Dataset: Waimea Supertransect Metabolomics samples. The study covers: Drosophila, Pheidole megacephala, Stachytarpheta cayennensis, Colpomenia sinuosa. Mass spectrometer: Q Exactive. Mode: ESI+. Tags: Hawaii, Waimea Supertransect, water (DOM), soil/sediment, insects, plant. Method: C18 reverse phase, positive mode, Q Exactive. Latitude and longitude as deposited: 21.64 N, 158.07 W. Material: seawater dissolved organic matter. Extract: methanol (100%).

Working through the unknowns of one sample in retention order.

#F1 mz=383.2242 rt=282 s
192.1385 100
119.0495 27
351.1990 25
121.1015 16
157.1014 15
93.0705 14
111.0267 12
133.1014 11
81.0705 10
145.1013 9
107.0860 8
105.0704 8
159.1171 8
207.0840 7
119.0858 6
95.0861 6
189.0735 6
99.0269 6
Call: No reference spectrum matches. Formula: undetermined. Neutral losses: CH4O to 351.1990. By mass alone: 159.1171 C12H15+, 157.1014 C12H13+, 145.1013 C11H13+, 133.1014 C10H13+, 121.1015 C9H13+, 119.0858 C9H11+, 107.0860 C8H11+, 105.0704 C8H9+, 95.0861 C7H11+, 93.0705 C7H9+, 81.0705 C6H9+.

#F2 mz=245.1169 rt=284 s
156.1385 100
245.1179 97 precursor
149.0599 50 C9H9O2+ (loss of C6H8O)
227.1068 47 C15H15O2+ (loss of H2O)
141.1275 27
203.1070 27 C13H15O2+ (loss of C2H2O)
228.1595 25
199.1122 20 C14H15O+ (loss of CH2O2)
163.0753 19 C10H11O2+ (loss of C5H6O)
227.1423 18
151.0758 18 C9H11O2+ (loss of C6H6O)
217.1225 17 C14H17O2+ (loss of CO)
213.1688 17
199.1496 16
157.1013 16 C12H13+ (loss of C3H4O3)
169.1234 16
143.0855 15 C11H11+
171.1170 15 C13H15+ (loss of C2H2O3)
Call: The ion is C15H17O3+. This ion alone may not settle the call.

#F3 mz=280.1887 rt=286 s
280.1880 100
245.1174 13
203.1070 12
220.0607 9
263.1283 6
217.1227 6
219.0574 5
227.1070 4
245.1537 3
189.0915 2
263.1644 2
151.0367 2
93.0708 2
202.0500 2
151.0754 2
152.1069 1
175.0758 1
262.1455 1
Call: The ion is C14H27NNaO3+. This ion alone may not settle the call.
